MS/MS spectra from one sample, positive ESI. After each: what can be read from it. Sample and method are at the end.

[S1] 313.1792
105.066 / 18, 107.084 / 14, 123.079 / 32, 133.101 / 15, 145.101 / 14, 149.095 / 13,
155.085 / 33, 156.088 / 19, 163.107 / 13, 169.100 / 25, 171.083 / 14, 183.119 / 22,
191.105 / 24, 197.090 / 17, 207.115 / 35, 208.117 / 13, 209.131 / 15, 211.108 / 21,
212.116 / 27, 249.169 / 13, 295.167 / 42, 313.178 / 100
Tentative composition C20H25O3+. tR 11.4 min.

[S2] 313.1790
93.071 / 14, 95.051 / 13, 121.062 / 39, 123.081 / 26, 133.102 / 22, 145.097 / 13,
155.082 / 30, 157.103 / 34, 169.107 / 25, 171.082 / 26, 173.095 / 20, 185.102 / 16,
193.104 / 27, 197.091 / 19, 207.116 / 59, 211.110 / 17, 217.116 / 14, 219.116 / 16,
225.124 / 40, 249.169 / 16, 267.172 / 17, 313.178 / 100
Tentative composition C20H25O3+. A better scan would help confirm this. Much of the strong signal is not assigned to this ion. tR 11.4 min.

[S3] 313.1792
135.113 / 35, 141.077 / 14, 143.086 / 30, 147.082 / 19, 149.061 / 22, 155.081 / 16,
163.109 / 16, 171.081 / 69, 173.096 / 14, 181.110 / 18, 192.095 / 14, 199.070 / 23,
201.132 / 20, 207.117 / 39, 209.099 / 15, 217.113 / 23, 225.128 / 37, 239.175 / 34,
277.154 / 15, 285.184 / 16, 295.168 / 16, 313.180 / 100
Neutral losses: H2O to 295.168, CO to 285.184. No confident formula. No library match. tR 11.5 min.

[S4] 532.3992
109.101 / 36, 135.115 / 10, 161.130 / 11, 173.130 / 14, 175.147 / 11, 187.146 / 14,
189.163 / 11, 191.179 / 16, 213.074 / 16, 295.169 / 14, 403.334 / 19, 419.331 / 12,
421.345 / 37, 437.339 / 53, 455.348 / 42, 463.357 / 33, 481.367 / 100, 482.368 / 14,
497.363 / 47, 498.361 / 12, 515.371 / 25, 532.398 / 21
Ion C32H54NO5+, likely [M+NH4]+ of C32H50O5; structure open. tR 11.5 min.
Peaks: 532.398 C32H54NO5+ (precursor); 515.371 C32H51O5+ loss of NH3; 455.348 C30H47O3+ loss of C2H7NO2; 437.339 C30H45O2+ loss of C2H9NO3; 421.345 C30H45O+; 403.334 C30H43+; 213.074 C10H13O5+; 189.163 C14H21+; 187.146 C14H19+; 175.147 C13H19+; 173.130 C13H17+; 135.115 C10H15+; 109.101 C8H13+

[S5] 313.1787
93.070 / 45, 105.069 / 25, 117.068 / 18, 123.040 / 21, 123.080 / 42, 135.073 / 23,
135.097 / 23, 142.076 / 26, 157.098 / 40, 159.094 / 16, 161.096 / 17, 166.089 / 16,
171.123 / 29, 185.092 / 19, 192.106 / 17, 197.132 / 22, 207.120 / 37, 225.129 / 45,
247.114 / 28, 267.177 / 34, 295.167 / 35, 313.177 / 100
The ion is C20H25O3+. Much of the strong signal is not assigned to this ion. tR 11.5 min.

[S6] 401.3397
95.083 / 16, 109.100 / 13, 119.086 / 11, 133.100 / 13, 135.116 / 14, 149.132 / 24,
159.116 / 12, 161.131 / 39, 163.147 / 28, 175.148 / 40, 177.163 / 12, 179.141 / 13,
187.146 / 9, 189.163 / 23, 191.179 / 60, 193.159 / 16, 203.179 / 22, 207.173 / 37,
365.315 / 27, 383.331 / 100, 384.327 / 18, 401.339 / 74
Ion C27H45O2+, likely [M+H]+ of C27H44O2; structure open. tR 11.5 min.
Ranked candidates for C27H44O2 [M+H]+: CC1(C)C(O)CCC2(C)C1CCC1(C)C2CCC2C1(C)CCC1(C)CCC3OC321 10%; CC12CCC(=O)C1C1CCC3C4(C)CCC(O)C(C)(C)C4CCC3(C)C1(C)CC2 9%; something else 81%
Peaks: 401.339 C27H45O2+ (precursor); 207.173 C14H23O+; 189.163 C14H21+; 179.141 C12H19O+; 177.163 C13H21+; 163.147 C12H19+; 161.131 C12H17+; 159.116 C12H15+; 135.116 C10H15+; 133.100 C10H13+; 109.100 C8H13+

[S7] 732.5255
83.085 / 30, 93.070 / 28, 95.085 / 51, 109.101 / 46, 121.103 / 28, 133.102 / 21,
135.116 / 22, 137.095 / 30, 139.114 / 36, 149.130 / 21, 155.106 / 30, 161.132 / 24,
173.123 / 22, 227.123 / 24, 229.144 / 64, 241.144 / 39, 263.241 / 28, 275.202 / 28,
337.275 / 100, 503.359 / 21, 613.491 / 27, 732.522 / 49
By mass alone: 161.132 C12H17+, 155.106 C9H15O2+, 135.116 C10H15+, 95.085 C7H11+, 83.085 C6H11+. No confident formula. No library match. tR 11.5 min.

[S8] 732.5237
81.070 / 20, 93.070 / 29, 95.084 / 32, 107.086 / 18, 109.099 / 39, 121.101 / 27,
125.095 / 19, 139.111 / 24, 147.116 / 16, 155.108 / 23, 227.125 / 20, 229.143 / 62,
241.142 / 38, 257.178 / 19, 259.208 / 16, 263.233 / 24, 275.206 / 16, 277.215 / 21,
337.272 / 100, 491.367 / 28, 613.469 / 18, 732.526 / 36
Tentative composition C39H74NO11+. tR 11.5 min.
Peaks: 732.526 C39H74NO11+ (precursor); 337.272 C21H37O3+; 277.215 C18H29O2+; 241.142 C13H21O4+; 229.143 C12H21O4+; 147.116 C11H15+; 139.111 C9H15O+; 125.095 C8H13O+; 95.084 C7H11+; 81.070 C6H9+

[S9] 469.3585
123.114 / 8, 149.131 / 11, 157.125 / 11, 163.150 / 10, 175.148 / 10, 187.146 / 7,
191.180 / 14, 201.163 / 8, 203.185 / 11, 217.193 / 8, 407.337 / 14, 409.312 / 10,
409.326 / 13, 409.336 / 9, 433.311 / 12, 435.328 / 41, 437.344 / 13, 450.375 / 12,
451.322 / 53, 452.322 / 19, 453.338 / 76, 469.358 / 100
Neutral losses: C2H4O2 to 409.336. No confident formula. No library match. tR 11.5 min.

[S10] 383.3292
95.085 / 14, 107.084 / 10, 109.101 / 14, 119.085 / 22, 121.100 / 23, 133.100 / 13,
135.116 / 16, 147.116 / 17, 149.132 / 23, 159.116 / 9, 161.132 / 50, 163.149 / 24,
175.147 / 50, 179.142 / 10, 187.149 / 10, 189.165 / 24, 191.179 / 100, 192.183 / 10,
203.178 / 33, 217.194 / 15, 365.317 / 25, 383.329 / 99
The ion is C27H43O+. tR 11.6 min.
Peaks: 383.329 C27H43O+ (precursor); 365.317 C27H41+ loss of H2O; 217.194 C16H25+; 203.178 C15H23+; 179.142 C12H19O+; 175.147 C13H19+; 161.132 C12H17+; 159.116 C12H15+; 147.116 C11H15+; 135.116 C10H15+; 133.100 C10H13+; 119.085 C9H11+; 109.101 C8H13+; 95.085 C7H11+

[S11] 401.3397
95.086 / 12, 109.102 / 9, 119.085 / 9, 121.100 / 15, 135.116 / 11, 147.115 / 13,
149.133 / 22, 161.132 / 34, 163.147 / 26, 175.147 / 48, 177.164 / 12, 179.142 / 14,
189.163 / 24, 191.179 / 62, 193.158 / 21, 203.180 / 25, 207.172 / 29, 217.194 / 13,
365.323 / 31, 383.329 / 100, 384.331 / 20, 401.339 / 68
Ion C27H45O2+, likely [M+H]+ of C27H44O2; structure open. tR 11.6 min.
Ranked candidates for C27H44O2 [M+H]+: CC1(C)C(O)CCC2(C)C1CCC1(C)C2CCC2C1(C)CCC1(C)CCC3OC321 10%; CC12CCC(=O)C1C1CCC3C4(C)CCC(O)C(C)(C)C4CCC3(C)C1(C)CC2 9%; something else 81%
Peaks: 401.339 C27H45O2+ (precursor); 383.329 C27H43O+ loss of H2O; 217.194 C16H25+; 193.158 C13H21O+; 189.163 C14H21+; 179.142 C12H19O+; 175.147 C13H19+; 163.147 C12H19+; 161.132 C12H17+; 147.115 C11H15+; 135.116 C10H15+; 119.085 C9H11+; 95.086 C7H11+

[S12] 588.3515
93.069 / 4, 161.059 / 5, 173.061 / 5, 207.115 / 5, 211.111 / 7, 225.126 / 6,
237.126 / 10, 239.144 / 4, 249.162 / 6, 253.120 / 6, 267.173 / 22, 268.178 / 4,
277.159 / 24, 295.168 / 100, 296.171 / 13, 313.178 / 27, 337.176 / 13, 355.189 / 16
Ion C33H50NO8+, likely [M+NH4]+ of C33H46O8; structure open. tR 11.6 min.
Peaks: 355.189 C22H27O4+; 313.178 C20H25O3+; 295.168 C20H23O2+; 267.173 C19H23O+; 253.120 C17H17O2+; 249.162 C19H21+; 237.126 C17H17O+; 225.126 C16H17O+; 211.111 C15H15O+; 207.115 C16H15+; 161.059 C10H9O2+; 93.069 C7H9+

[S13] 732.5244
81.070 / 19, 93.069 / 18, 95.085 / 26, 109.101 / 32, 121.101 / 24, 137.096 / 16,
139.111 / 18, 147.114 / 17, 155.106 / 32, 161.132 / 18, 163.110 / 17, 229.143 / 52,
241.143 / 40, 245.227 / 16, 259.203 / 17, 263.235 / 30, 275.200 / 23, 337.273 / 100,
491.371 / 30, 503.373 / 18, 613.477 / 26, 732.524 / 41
By mass alone: 161.132 C12H17+, 155.106 C9H15O2+, 139.111 C9H15O+, 109.101 C8H13+, 95.085 C7H11+, 93.069 C7H9+. No confident formula. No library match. tR 11.7 min.

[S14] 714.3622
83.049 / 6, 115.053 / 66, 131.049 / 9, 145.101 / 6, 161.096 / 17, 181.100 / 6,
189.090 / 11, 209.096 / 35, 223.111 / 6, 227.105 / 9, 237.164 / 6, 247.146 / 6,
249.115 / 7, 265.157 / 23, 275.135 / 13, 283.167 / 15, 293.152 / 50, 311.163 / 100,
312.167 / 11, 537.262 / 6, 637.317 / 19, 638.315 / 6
Ion C42H52NO9+, likely [M+NH4]+ of C42H48O9; structure open. tR 11.7 min.
Peaks: 537.262 C35H37O5+; 311.163 C20H23O3+; 293.152 C20H21O2+; 283.167 C19H23O2+; 265.157 C19H21O+; 247.146 C19H19+; 227.105 C15H15O2+; 223.111 C16H15O+; 189.090 C12H13O2+; 181.100 C14H13+; 161.096 C11H13O+; 145.101 C11H13+; 131.049 C9H7O+; 115.053 C9H7+; 83.049 C5H7O+

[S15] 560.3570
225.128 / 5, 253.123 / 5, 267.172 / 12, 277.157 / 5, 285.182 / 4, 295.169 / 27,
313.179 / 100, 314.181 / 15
Tentative composition C32H50NO7+. tR 11.7 min.
Peaks: 313.179 C20H25O3+; 285.182 C19H25O2+; 277.157 C20H21O+; 267.172 C19H23O+

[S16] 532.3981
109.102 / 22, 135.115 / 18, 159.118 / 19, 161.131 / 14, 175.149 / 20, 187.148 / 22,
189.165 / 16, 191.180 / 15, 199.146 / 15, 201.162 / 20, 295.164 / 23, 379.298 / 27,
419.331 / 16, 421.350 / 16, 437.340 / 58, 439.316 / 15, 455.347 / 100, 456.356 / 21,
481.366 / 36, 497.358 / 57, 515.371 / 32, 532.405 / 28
Ion C32H54NO5+, likely [M+NH4]+ of C32H50O5; structure open. tR 11.7 min.
Peaks: 515.371 C32H51O5+ loss of NH3; 497.358 C32H49O4+ loss of H2O + NH3; 456.356 C30H48O3+•; 455.347 C30H47O3+ loss of C2H7NO2; 439.316 C29H43O3+ loss of C3H11NO2; 437.340 C30H45O2+ loss of C2H9NO3; 421.350 C26H47NO3+•; 201.162 C15H21+; 199.146 C15H19+; 187.148 C14H19+; 161.131 C12H17+; 135.115 C10H15+

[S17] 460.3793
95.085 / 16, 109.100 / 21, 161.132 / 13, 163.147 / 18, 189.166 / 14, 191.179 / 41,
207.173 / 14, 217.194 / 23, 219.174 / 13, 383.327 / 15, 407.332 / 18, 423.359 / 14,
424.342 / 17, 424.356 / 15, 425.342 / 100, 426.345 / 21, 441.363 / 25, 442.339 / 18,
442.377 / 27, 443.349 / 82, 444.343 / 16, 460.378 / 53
Neutral losses: H2O + NH3 to 425.342. By mass alone: 163.147 C12H19+, 109.100 C8H13+, 95.085 C7H11+. No confident formula. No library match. tR 11.7 min.

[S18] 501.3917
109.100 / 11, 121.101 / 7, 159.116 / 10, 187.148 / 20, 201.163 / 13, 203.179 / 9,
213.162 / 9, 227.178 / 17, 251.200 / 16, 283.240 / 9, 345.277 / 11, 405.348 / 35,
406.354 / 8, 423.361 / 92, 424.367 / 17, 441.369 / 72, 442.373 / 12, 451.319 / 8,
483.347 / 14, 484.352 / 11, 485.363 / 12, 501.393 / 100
Tentative composition C32H53O4+. tR 11.7 min.
Peaks: 501.393 C32H53O4+ (precursor); 441.369 C30H49O2+ loss of C2H4O2; 423.361 C30H47O+ loss of C2H6O3; 405.348 C30H45+ loss of C2H8O4; 345.277 C23H37O2+; 283.240 C21H31+; 251.200 C16H27O2+; 227.178 C17H23+; 213.162 C16H21+; 203.179 C15H23+; 201.163 C15H21+; 159.116 C12H15+; 109.100 C8H13+

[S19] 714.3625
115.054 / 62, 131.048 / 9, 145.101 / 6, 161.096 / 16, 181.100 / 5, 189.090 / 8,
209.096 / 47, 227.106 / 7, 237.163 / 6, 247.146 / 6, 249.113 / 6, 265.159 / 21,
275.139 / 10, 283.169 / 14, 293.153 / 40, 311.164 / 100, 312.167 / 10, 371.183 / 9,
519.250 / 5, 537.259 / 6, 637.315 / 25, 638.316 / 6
Tentative composition C42H52NO9+. tR 11.7 min.
Peaks: 537.259 C35H37O5+; 519.250 C35H35O4+; 371.183 C22H27O5+; 311.164 C23H21N+•; 293.153 C20H21O2+; 247.146 C19H19+; 237.163 C18H21+; 227.106 C15H15O2+; 189.090 C12H13O2+; 181.100 C14H13+; 145.101 C11H13+; 131.048 C9H7O+; 115.054 C9H7+

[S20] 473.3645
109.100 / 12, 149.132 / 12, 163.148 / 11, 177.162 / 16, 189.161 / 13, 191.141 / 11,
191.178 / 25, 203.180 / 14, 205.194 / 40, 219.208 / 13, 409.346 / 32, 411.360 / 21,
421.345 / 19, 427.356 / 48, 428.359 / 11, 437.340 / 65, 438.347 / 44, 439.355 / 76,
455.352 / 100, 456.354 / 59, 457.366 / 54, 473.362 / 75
Neutral losses: H2O to 455.352. By mass alone: 109.100 C8H13+. No confident formula. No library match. tR 11.8 min.

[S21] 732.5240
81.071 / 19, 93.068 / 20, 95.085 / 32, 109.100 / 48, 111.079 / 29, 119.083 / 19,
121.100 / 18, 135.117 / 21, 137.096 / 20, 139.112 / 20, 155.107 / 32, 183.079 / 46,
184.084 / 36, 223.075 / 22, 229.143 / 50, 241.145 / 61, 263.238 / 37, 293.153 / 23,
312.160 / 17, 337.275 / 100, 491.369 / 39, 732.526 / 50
By mass alone: 109.100 C8H13+, 95.085 C7H11+. No confident formula. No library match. tR 11.8 min.

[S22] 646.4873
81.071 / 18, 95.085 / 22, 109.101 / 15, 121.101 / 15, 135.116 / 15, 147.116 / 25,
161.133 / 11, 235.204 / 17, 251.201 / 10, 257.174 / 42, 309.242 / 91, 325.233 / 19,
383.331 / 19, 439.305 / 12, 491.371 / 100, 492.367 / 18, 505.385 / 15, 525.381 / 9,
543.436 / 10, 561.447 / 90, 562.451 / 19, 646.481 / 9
By mass alone: 147.116 C11H15+, 135.116 C10H15+, 109.101 C8H13+, 95.085 C7H11+. No confident formula. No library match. tR 11.8 min.

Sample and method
Sample origin: Euphorbia abdelkuri
Acquired on: maXis
This injection: material: whole plant, pooled specimens; method: LC-MS/MS reverse phase C18, ESI positive, qTOF maXis II; setting: botanical garden greenhouse; extract: ethyl acetate then acetonitrile
Data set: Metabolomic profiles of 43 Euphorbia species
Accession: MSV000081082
